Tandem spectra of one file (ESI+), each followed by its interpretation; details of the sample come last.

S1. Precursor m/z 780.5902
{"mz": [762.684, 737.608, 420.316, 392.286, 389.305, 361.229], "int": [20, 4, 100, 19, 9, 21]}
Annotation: Best ion formula, uncertain: C45H83NO7P+. (p = 0.58). Elutes at 60.2 min.
Assigned peaks: 389.305: C25H41O3+

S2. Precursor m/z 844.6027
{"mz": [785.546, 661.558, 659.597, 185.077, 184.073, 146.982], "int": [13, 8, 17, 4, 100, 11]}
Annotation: Best ion formula, uncertain: C46H87NO10P+. (p = 0.66). Elutes at 60.2 min.
Assigned peaks: 184.073: C5H15NO4P+ | 659.597: C43H79O4+

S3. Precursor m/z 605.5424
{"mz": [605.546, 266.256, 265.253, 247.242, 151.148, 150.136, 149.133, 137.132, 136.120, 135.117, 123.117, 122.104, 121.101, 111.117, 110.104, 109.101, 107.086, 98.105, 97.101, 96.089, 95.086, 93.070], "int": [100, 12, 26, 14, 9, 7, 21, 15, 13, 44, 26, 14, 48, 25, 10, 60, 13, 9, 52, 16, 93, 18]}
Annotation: By mass alone: 151.148 C11H19+, 149.133 C11H17+, 137.132 C10H17+, 135.117 C10H15+, 123.117 C9H15+, 121.101 C9H13+, 111.117 C8H15+, 109.101 C8H13+, 107.086 C8H11+, 97.101 C7H13+, 95.086 C7H11+, 93.070 C7H9+. Formula candidates: C39H74O2P+ (score 0.80, explains 78%). If right, neutral C39H73O2P, [M+H]+. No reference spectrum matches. Elutes at 60.3 min.

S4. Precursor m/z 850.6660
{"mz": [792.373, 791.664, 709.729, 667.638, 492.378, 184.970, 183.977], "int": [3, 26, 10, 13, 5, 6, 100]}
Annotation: Best ion formula, uncertain: C50H93NO7P+. A better scan would help confirm this. (p = 0.76). Elutes at 60.4 min.
Assigned peaks: 492.378: C26H55NO5P+ | 667.638: C46H83O2+

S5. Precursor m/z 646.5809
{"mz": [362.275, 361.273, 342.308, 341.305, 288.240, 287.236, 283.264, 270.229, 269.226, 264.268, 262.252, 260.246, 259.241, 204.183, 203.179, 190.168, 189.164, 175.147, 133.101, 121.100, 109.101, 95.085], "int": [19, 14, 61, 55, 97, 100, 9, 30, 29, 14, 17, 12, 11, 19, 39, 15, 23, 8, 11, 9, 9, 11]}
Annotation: Best ion formula, uncertain: C41H76NO4+. Elutes at 60.4 min.
Assigned peaks: 95.085: C7H11+ | 109.101: C8H13+ | 121.100: C9H13+ | 133.101: C10H13+ | 175.147: C13H19+ | 189.164: C14H21+ | 203.179: C15H23+ | 259.241: C19H31+ | 262.252: C18H32N+ | 264.268: C18H34N+ | 269.226: C20H29+ | 283.264: C18H35O2+ | 287.236: C20H31O+ | 341.305: C21H41O3+ | 361.273: C23H37O3+

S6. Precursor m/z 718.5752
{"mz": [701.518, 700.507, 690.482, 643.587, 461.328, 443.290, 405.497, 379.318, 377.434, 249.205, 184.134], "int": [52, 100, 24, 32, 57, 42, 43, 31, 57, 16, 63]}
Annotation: Best ion formula, uncertain: C40H81NO7P+. Elutes at 60.5 min.

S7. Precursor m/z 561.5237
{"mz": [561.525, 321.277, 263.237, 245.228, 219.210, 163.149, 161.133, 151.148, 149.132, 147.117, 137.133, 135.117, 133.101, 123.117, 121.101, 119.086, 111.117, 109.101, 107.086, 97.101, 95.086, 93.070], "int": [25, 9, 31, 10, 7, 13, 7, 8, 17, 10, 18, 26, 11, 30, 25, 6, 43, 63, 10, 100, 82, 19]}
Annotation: Best ion formula, uncertain: C37H69O3+. This ion alone may not settle the call. (p = 0.76). Elutes at 60.5 min.
Assigned peaks: 93.070: C7H9+ | 95.086: C7H11+ | 97.101: C7H13+ | 107.086: C8H11+ | 109.101: C8H13+ | 111.117: C8H15+ | 119.086: C9H11+ | 121.101: C9H13+ | 123.117: C9H15+ | 133.101: C10H13+ | 135.117: C10H15+ | 137.133: C10H17+ | 147.117: C11H15+ | 149.132: C11H17+ | 151.148: C11H19+ | 161.133: C12H17+ | 163.149: C12H19+ | 219.210: C16H27+ | 263.237: C18H31O+ | 321.277: C21H37O2+ | 561.525: precursor

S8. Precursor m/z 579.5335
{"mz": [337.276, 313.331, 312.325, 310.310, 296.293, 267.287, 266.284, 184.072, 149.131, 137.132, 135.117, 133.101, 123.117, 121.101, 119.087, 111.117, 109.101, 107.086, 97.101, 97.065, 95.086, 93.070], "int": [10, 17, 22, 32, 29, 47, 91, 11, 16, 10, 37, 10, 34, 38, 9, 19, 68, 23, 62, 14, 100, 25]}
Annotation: Best ion formula, uncertain: C37H71O4+. (p = 0.78). Elutes at 60.5 min.
Assigned peaks: 93.070: C7H9+ | 95.086: C7H11+ | 97.065: C6H9O+ | 97.101: C7H13+ | 107.086: C8H11+ | 109.101: C8H13+ | 111.117: C8H15+ | 119.087: C9H11+ | 121.101: C9H13+ | 123.117: C9H15+ | 133.101: C10H13+ | 135.117: C10H15+ | 137.132: C10H17+

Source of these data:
Source: Homo sapiens
Mass spectrometer: LTQ Orbitrap Velos
Study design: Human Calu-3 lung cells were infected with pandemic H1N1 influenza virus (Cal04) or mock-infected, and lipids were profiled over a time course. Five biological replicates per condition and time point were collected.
Sample metadata: time: 12 h; material: cultured lung cells, lipid extract; extract: MPLEx chloroform/methanol, organic phase (lipids); strain: Calu-3; treatment: pandemic H1N1 influenza virus (Cal04); method: lipidomics LC-MS/MS, positive mode, C18 column, LTQ Orbitrap Velos
Dataset: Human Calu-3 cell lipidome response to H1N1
